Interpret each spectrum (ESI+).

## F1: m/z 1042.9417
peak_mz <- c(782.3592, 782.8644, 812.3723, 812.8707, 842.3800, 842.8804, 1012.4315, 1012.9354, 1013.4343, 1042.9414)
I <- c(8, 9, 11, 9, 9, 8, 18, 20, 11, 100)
Not annotated. Retention time: 457 s.

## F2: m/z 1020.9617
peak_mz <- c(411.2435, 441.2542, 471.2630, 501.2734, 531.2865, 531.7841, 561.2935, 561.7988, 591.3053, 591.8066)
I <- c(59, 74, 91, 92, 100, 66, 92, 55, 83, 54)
No confident match or formula. Retention time: 457 s.

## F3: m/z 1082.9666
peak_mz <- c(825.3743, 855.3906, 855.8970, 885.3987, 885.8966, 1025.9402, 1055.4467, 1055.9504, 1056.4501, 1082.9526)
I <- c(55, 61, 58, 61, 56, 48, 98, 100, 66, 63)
No confident match or formula. Retention time: 459 s.

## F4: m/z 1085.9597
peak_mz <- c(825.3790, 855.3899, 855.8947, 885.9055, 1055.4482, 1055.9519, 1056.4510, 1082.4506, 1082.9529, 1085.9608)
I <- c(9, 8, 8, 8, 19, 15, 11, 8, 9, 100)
Losses from the precursor: CH2O to 1055.9519. Retention time: 459 s.

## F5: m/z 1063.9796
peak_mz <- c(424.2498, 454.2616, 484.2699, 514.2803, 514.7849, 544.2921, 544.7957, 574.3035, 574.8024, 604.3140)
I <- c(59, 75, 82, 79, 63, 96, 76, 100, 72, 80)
Unassigned. Retention time: 459 s.

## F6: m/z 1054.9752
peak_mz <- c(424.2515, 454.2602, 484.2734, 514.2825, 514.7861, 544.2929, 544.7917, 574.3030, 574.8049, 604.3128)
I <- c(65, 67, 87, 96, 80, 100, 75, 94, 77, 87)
No annotation. Retention time: 460 s.

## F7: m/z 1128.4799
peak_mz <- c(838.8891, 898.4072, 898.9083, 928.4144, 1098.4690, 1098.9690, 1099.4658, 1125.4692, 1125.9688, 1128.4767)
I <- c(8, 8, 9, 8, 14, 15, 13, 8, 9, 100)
Losses from the precursor: CH2O to 1098.4690. Retention time: 462 s.

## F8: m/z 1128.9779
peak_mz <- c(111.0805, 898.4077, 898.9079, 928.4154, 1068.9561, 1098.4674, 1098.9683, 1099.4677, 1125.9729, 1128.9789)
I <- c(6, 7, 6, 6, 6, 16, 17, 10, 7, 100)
Losses from the precursor: CH2O to 1098.9683, C2H4O2 to 1068.9561. Small ions: 111.0805 C7H11O+. Retention time: 463 s.

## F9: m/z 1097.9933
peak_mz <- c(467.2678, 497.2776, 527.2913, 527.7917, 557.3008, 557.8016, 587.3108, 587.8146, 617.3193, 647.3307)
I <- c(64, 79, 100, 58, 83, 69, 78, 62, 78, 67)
Unassigned. Retention time: 464 s.

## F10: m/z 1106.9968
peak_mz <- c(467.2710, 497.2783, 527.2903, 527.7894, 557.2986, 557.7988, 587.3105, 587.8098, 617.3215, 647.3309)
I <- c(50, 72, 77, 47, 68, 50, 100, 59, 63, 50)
No confident match or formula. Retention time: 465 s.

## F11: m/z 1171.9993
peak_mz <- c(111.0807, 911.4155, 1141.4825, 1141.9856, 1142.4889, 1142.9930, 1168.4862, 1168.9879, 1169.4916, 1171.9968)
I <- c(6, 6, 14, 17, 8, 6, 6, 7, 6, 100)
Small ions: 111.0807 C7H11O+. Retention time: 467 s.

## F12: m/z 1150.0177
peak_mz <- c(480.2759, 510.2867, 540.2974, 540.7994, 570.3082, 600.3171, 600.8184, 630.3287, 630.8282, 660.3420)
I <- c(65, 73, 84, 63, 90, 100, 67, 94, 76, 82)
Not annotated. Retention time: 468 s.

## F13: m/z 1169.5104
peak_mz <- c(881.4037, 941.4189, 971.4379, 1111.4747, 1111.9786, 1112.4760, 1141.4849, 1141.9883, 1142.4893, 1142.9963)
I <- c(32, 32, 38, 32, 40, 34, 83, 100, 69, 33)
No confident match or formula. Retention time: 469 s.

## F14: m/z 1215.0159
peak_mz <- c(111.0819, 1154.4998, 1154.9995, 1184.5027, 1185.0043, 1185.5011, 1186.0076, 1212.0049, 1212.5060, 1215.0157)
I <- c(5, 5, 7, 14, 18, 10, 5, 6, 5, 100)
Losses from the precursor: CH2O to 1185.0043, C2H4O2 to 1154.9995. Retention time: 470 s.

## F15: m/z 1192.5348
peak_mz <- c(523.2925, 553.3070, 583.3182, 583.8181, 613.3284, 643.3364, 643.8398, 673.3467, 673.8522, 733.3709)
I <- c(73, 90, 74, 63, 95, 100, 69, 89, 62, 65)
Unassigned. Retention time: 471 s.

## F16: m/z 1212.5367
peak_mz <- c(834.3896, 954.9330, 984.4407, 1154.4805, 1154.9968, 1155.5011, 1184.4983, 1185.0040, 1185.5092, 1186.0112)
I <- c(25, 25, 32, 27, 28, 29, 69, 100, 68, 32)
No confident match or formula. Retention time: 471 s.

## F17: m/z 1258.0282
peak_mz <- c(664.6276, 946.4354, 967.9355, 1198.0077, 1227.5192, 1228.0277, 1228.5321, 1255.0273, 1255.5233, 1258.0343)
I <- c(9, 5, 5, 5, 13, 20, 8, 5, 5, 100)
Losses from the precursor: C2H4O2 to 1198.0077. Retention time: 472 s.

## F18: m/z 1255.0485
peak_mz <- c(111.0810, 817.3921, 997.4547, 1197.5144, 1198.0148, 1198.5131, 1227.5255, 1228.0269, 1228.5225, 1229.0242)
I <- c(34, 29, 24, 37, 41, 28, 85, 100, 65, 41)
Small ions: 111.0810 C7H11O+. Retention time: 474 s.

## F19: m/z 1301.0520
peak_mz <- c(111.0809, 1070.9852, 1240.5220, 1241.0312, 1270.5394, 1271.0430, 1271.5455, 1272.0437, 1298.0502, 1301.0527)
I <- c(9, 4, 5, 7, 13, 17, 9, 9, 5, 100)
Losses from the precursor: CH2O to 1271.0430, C2H4O2 to 1241.0312. Small ions: 111.0809 C7H11O+. Retention time: 477 s.

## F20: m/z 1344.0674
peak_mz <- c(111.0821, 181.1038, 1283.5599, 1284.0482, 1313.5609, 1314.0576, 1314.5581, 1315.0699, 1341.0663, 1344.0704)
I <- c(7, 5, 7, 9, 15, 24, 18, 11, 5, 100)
Losses from the precursor: CH2O to 1314.0576, C2H4O2 to 1284.0482. Retention time: 480 s.

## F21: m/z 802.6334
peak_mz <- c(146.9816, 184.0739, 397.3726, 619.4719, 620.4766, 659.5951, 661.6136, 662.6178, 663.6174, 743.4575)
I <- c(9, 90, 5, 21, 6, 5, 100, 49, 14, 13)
ion <- c(NA, "C5H15NO4P+", NA, "C34H68O7P+ (loss of C11H21NO)", NA, "C43H79O4+ (loss of C2H10NO4P)", "C43H81O4+ (loss of C2H8NO4P)", NA, NA, NA)
The ion is C45H89NO8P+. Class: Glycerophospholipids. A better scan would help confirm this. Retention time: 548 s.

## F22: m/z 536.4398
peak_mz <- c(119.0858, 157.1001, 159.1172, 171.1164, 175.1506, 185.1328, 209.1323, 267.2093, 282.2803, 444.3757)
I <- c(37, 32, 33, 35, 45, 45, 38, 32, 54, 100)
Small ions: 171.1164 C13H15+, 159.1172 C12H15+, 119.0858 C9H11+. Retention time: 608 s.

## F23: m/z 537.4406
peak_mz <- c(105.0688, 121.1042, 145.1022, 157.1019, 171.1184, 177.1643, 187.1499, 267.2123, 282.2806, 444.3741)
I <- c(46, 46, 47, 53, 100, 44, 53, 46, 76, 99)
Tentative composition C35H57N2O2+. Another ion of the same compound would help confirm this. Retention time: 630 s.

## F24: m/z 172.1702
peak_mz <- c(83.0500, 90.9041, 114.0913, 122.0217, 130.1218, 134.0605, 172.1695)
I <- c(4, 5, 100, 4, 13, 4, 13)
Small ions: 114.0913 C6H12NO+. Candidate ion formulas, none certain: C10H22NO+ 0.11. Retention time: 814 s.

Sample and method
Source given for the study: food metagenome
Instrument: maXis
Study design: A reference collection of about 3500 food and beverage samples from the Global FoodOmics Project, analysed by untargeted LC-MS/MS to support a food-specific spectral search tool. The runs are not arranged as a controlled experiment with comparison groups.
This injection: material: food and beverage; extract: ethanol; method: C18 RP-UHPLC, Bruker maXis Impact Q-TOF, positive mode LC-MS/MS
Dataset: Global Foodomics dataset 3500
Tags: food
